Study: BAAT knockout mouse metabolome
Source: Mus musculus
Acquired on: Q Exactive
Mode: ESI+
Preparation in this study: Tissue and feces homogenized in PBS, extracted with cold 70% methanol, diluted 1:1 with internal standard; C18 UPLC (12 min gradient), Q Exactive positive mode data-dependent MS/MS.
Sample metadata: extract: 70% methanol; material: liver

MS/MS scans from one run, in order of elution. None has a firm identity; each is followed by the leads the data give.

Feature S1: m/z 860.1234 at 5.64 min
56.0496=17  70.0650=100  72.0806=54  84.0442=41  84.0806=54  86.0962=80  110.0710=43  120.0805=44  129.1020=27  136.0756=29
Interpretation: Fragments with one fitting formula: 110.0710 C5H8N3+, 86.0962 C5H12N+, 84.0806 C5H10N+, 84.0442 C4H6NO+, 72.0806 C4H10N+, 70.0650 C4H8N+, 56.0496 C3H6N+. Commonly read as 110.0710 (histidine immonium), 86.0962 (leucine or isoleucine immonium), 84.0806 (lysine or pipecolate immonium), though other structures fit. No formula scored well. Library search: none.

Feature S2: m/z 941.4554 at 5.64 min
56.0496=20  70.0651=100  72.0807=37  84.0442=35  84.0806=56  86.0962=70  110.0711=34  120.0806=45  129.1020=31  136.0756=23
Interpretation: Fragments with one fitting formula: 110.0711 C5H8N3+, 86.0962 C5H12N+, 84.0806 C5H10N+, 84.0442 C4H6NO+, 72.0807 C4H10N+, 70.0651 C4H8N+, 56.0496 C3H6N+. Commonly read as 110.0711 (histidine immonium), 86.0962 (leucine or isoleucine immonium), 84.0806 (lysine or pipecolate immonium), though other structures fit. No formula scored well. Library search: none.

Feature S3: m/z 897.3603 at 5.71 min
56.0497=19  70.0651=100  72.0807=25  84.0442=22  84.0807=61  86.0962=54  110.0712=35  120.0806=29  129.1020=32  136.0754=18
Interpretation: Fragments with one fitting formula: 110.0712 C5H8N3+, 86.0962 C5H12N+, 84.0807 C5H10N+, 84.0442 C4H6NO+, 72.0807 C4H10N+, 70.0651 C4H8N+, 56.0497 C3H6N+. Commonly read as 110.0712 (histidine immonium), 86.0962 (leucine or isoleucine immonium), 84.0807 (lysine or pipecolate immonium), though other structures fit. No formula scored well. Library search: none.

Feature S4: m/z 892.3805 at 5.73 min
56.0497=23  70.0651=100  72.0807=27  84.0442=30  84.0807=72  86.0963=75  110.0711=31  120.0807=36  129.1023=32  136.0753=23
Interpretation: Fragments with one fitting formula: 110.0711 C5H8N3+, 86.0963 C5H12N+, 84.0807 C5H10N+, 84.0442 C4H6NO+, 72.0807 C4H10N+, 70.0651 C4H8N+, 56.0497 C3H6N+. Commonly read as 110.0711 (histidine immonium), 86.0963 (leucine or isoleucine immonium), 84.0807 (lysine or pipecolate immonium), though other structures fit. No formula scored well. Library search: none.

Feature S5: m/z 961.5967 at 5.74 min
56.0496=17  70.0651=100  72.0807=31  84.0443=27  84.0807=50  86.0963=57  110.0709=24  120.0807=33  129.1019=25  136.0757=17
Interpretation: Fragments with one fitting formula: 110.0709 C5H8N3+, 86.0963 C5H12N+, 84.0807 C5H10N+, 84.0443 C4H6NO+, 72.0807 C4H10N+, 70.0651 C4H8N+, 56.0496 C3H6N+. Commonly read as 110.0709 (histidine immonium), 86.0963 (leucine or isoleucine immonium), 84.0807 (lysine or pipecolate immonium), though other structures fit. No formula scored well. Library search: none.

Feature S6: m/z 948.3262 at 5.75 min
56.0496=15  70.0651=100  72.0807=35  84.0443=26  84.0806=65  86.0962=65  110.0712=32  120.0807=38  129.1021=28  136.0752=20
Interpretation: Fragments with one fitting formula: 110.0712 C5H8N3+, 86.0962 C5H12N+, 84.0806 C5H10N+, 84.0443 C4H6NO+, 72.0807 C4H10N+, 70.0651 C4H8N+, 56.0496 C3H6N+. Commonly read as 110.0712 (histidine immonium), 86.0962 (leucine or isoleucine immonium), 84.0806 (lysine or pipecolate immonium), though other structures fit. No formula scored well. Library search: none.

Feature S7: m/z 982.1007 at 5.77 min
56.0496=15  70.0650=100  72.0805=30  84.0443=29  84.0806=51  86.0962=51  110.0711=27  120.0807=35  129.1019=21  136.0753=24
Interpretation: Fragments with one fitting formula: 110.0711 C5H8N3+, 86.0962 C5H12N+, 84.0806 C5H10N+, 84.0443 C4H6NO+, 72.0805 C4H10N+, 70.0650 C4H8N+, 56.0496 C3H6N+. Commonly read as 110.0711 (histidine immonium), 86.0962 (leucine or isoleucine immonium), 84.0806 (lysine or pipecolate immonium), though other structures fit. No formula scored well. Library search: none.

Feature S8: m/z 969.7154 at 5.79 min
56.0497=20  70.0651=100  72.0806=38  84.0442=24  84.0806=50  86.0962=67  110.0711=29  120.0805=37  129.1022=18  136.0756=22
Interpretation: Fragments with one fitting formula: 110.0711 C5H8N3+, 86.0962 C5H12N+, 84.0806 C5H10N+, 84.0442 C4H6NO+, 72.0806 C4H10N+, 70.0651 C4H8N+, 56.0497 C3H6N+. Commonly read as 110.0711 (histidine immonium), 86.0962 (leucine or isoleucine immonium), 84.0806 (lysine or pipecolate immonium), though other structures fit. No formula scored well. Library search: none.

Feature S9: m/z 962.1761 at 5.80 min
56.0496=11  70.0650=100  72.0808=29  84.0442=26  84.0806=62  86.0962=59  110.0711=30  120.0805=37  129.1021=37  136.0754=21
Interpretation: Fragments with one fitting formula: 110.0711 C5H8N3+, 86.0962 C5H12N+, 84.0806 C5H10N+, 84.0442 C4H6NO+, 72.0808 C4H10N+, 70.0650 C4H8N+, 56.0496 C3H6N+. Commonly read as 110.0711 (histidine immonium), 86.0962 (leucine or isoleucine immonium), 84.0806 (lysine or pipecolate immonium), though other structures fit. No formula scored well. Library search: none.

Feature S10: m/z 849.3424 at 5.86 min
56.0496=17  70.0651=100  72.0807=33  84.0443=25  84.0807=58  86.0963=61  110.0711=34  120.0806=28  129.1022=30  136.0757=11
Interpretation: Fragments with one fitting formula: 110.0711 C5H8N3+, 86.0963 C5H12N+, 84.0807 C5H10N+, 84.0443 C4H6NO+, 72.0807 C4H10N+, 70.0651 C4H8N+, 56.0496 C3H6N+. Commonly read as 110.0711 (histidine immonium), 86.0963 (leucine or isoleucine immonium), 84.0807 (lysine or pipecolate immonium), though other structures fit. No formula scored well. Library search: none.

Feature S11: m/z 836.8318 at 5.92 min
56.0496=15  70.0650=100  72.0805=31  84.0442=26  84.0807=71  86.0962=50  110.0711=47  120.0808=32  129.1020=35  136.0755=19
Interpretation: Fragments with one fitting formula: 110.0711 C5H8N3+, 86.0962 C5H12N+, 84.0807 C5H10N+, 84.0442 C4H6NO+, 72.0805 C4H10N+, 70.0650 C4H8N+, 56.0496 C3H6N+. Commonly read as 110.0711 (histidine immonium), 86.0962 (leucine or isoleucine immonium), 84.0807 (lysine or pipecolate immonium), though other structures fit. No formula scored well. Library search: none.

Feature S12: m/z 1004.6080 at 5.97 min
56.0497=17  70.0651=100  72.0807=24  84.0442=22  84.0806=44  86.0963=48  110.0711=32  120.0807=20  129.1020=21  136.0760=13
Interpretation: Best ion formula, uncertain: C54H90N3O10S2+. This ion alone may not settle the call.
Peaks:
  56.0497 = C3H6N+
  70.0651 = C4H8N+
  72.0807 = C4H10N+
  84.0442 = C4H6NO+
  84.0806 = C5H10N+
  86.0963 = C5H12N+
  110.0711 = C5H8N3+

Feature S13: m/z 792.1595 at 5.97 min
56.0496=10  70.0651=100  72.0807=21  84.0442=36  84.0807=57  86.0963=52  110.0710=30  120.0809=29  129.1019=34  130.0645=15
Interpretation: Fragments with one fitting formula: 130.0645 C9H8N+, 110.0710 C5H8N3+, 86.0963 C5H12N+, 84.0807 C5H10N+, 84.0442 C4H6NO+, 72.0807 C4H10N+, 70.0651 C4H8N+, 56.0496 C3H6N+. Commonly read as 130.0645 (indole methylene), 110.0710 (histidine immonium), 86.0963 (leucine or isoleucine immonium), though other structures fit. No formula scored well. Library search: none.

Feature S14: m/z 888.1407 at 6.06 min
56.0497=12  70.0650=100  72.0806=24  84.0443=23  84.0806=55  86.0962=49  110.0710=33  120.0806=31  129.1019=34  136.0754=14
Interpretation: Fragments with one fitting formula: 110.0710 C5H8N3+, 86.0962 C5H12N+, 84.0806 C5H10N+, 84.0443 C4H6NO+, 72.0806 C4H10N+, 70.0650 C4H8N+, 56.0497 C3H6N+. Commonly read as 110.0710 (histidine immonium), 86.0962 (leucine or isoleucine immonium), 84.0806 (lysine or pipecolate immonium), though other structures fit. No formula scored well. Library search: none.

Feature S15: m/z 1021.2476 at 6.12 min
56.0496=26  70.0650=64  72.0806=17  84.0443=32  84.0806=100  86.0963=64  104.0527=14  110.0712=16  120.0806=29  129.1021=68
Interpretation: Fragments with one fitting formula: 110.0712 C5H8N3+, 86.0963 C5H12N+, 84.0806 C5H10N+, 84.0443 C4H6NO+, 72.0806 C4H10N+, 70.0650 C4H8N+, 56.0496 C3H6N+. Commonly read as 110.0712 (histidine immonium), 86.0963 (leucine or isoleucine immonium), 84.0806 (lysine or pipecolate immonium), though other structures fit. No formula scored well. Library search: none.

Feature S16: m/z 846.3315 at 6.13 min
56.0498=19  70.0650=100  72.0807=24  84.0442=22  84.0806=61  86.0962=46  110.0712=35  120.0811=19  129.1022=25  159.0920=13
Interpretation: Fragments with one fitting formula: 159.0920 C10H11N2+, 110.0712 C5H8N3+, 86.0962 C5H12N+, 84.0806 C5H10N+, 84.0442 C4H6NO+, 72.0807 C4H10N+, 70.0650 C4H8N+, 56.0498 C3H6N+. Commonly read as 110.0712 (histidine immonium), 86.0962 (leucine or isoleucine immonium), 84.0806 (lysine or pipecolate immonium), though other structures fit. No formula scored well. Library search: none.

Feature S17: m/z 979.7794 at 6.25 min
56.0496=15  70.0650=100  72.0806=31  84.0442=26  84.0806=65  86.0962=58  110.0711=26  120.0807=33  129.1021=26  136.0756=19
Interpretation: Fragments with one fitting formula: 110.0711 C5H8N3+, 86.0962 C5H12N+, 84.0806 C5H10N+, 84.0442 C4H6NO+, 72.0806 C4H10N+, 70.0650 C4H8N+, 56.0496 C3H6N+. Commonly read as 110.0711 (histidine immonium), 86.0962 (leucine or isoleucine immonium), 84.0806 (lysine or pipecolate immonium), though other structures fit. No formula scored well. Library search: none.

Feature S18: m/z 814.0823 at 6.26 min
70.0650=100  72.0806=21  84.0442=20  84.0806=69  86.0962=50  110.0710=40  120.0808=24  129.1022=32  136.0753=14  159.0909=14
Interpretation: Fragments with one fitting formula: 159.0909 C10H11N2+, 110.0710 C5H8N3+, 86.0962 C5H12N+, 84.0806 C5H10N+, 84.0442 C4H6NO+, 72.0806 C4H10N+, 70.0650 C4H8N+. Commonly read as 110.0710 (histidine immonium), 84.0806 (lysine or pipecolate immonium), 84.0442 (glutamate or glutamine fragment), though other structures fit. No formula scored well. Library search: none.

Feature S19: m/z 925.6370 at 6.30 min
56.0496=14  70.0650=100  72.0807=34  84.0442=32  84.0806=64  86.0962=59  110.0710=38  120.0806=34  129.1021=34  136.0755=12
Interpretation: Fragments with one fitting formula: 110.0710 C5H8N3+, 86.0962 C5H12N+, 84.0806 C5H10N+, 84.0442 C4H6NO+, 72.0807 C4H10N+, 70.0650 C4H8N+, 56.0496 C3H6N+. Commonly read as 110.0710 (histidine immonium), 86.0962 (leucine or isoleucine immonium), 84.0806 (lysine or pipecolate immonium), though other structures fit. No formula scored well. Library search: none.

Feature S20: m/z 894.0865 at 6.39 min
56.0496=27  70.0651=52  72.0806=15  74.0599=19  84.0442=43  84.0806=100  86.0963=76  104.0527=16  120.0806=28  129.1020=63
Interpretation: Fragments with one fitting formula: 86.0963 C5H12N+, 84.0806 C5H10N+, 84.0442 C4H6NO+, 74.0599 C3H8NO+, 72.0806 C4H10N+, 70.0651 C4H8N+, 56.0496 C3H6N+. Commonly read as 86.0963 (leucine or isoleucine immonium), 84.0806 (lysine or pipecolate immonium), 84.0442 (glutamate or glutamine fragment), though other structures fit. No formula scored well. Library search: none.

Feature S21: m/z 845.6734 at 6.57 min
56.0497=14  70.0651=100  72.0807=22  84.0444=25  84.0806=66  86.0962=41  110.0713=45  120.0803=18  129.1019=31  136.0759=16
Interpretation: Fragments with one fitting formula: 110.0713 C5H8N3+, 86.0962 C5H12N+, 84.0806 C5H10N+, 84.0444 C4H6NO+, 72.0807 C4H10N+, 70.0651 C4H8N+, 56.0497 C3H6N+. Commonly read as 110.0713 (histidine immonium), 86.0962 (leucine or isoleucine immonium), 84.0806 (lysine or pipecolate immonium), though other structures fit. No formula scored well. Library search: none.

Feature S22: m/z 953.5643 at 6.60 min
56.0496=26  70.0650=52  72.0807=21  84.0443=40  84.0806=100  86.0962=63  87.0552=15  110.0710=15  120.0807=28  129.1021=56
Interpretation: Fragments with one fitting formula: 110.0710 C5H8N3+, 87.0552 C3H7N2O+, 86.0962 C5H12N+, 84.0806 C5H10N+, 84.0443 C4H6NO+, 72.0807 C4H10N+, 70.0650 C4H8N+, 56.0496 C3H6N+. Commonly read as 86.0962 (leucine or isoleucine immonium), 84.0806 (lysine or pipecolate immonium), 84.0443 (glutamate or glutamine fragment), though other structures fit. No formula scored well. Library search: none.

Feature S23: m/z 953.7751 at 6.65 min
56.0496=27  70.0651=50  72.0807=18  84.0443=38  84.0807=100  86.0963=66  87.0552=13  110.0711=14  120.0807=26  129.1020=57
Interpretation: Fragments with one fitting formula: 110.0711 C5H8N3+, 87.0552 C3H7N2O+, 86.0963 C5H12N+, 84.0807 C5H10N+, 84.0443 C4H6NO+, 72.0807 C4H10N+, 70.0651 C4H8N+, 56.0496 C3H6N+. Commonly read as 86.0963 (leucine or isoleucine immonium), 84.0807 (lysine or pipecolate immonium), 84.0443 (glutamate or glutamine fragment), though other structures fit. No formula scored well. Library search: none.

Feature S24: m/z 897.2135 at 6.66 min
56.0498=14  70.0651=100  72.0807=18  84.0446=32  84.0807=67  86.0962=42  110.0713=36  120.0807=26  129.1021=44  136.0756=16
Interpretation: Fragments with one fitting formula: 110.0713 C5H8N3+, 86.0962 C5H12N+, 84.0807 C5H10N+, 84.0446 C4H6NO+, 72.0807 C4H10N+, 70.0651 C4H8N+, 56.0498 C3H6N+. Commonly read as 110.0713 (histidine immonium), 86.0962 (leucine or isoleucine immonium), 84.0807 (lysine or pipecolate immonium), though other structures fit. No formula scored well. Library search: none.

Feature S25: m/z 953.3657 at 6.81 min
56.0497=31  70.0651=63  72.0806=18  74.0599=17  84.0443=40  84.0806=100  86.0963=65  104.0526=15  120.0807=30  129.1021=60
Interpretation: Fragments with one fitting formula: 86.0963 C5H12N+, 84.0806 C5H10N+, 84.0443 C4H6NO+, 74.0599 C3H8NO+, 72.0806 C4H10N+, 70.0651 C4H8N+, 56.0497 C3H6N+. Commonly read as 86.0963 (leucine or isoleucine immonium), 84.0806 (lysine or pipecolate immonium), 84.0443 (glutamate or glutamine fragment), though other structures fit. No formula scored well. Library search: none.

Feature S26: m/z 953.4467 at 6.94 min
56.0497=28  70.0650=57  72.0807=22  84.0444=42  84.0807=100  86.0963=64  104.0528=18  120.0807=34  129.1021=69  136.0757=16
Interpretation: Fragments with one fitting formula: 86.0963 C5H12N+, 84.0807 C5H10N+, 84.0444 C4H6NO+, 72.0807 C4H10N+, 70.0650 C4H8N+, 56.0497 C3H6N+. Commonly read as 86.0963 (leucine or isoleucine immonium), 84.0807 (lysine or pipecolate immonium), 84.0444 (glutamate or glutamine fragment), though other structures fit. No formula scored well. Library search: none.

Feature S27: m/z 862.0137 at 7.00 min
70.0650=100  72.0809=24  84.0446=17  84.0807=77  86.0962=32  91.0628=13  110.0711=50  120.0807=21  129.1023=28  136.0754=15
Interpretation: Fragments with one fitting formula: 110.0711 C5H8N3+, 86.0962 C5H12N+, 84.0807 C5H10N+, 84.0446 C4H6NO+, 72.0809 C4H10N+, 70.0650 C4H8N+. Commonly read as 110.0711 (histidine immonium), 86.0962 (leucine or isoleucine immonium), 84.0807 (lysine or pipecolate immonium), though other structures fit. No formula scored well. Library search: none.

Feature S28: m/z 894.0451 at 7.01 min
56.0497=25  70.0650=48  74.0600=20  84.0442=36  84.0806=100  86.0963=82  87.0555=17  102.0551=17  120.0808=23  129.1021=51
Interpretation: Fragments with one fitting formula: 102.0551 C4H8NO2+, 87.0555 C3H7N2O+, 86.0963 C5H12N+, 84.0806 C5H10N+, 84.0442 C4H6NO+, 74.0600 C3H8NO+, 70.0650 C4H8N+, 56.0497 C3H6N+. Commonly read as 86.0963 (leucine or isoleucine immonium), 84.0806 (lysine or pipecolate immonium), 84.0442 (glutamate or glutamine fragment), though other structures fit. No formula scored well. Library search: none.

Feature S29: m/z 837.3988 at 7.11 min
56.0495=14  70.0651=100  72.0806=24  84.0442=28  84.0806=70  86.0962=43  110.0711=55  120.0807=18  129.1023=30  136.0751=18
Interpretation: Fragments with one fitting formula: 110.0711 C5H8N3+, 86.0962 C5H12N+, 84.0806 C5H10N+, 84.0442 C4H6NO+, 72.0806 C4H10N+, 70.0651 C4H8N+, 56.0495 C3H6N+. Commonly read as 110.0711 (histidine immonium), 84.0806 (lysine or pipecolate immonium), 84.0442 (glutamate or glutamine fragment), though other structures fit. No formula scored well. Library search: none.

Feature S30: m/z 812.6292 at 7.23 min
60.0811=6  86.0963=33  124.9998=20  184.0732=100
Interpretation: Fragments with one fitting formula: 86.0963 C5H12N+, 60.0811 C3H10N+. No formula scored well. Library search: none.
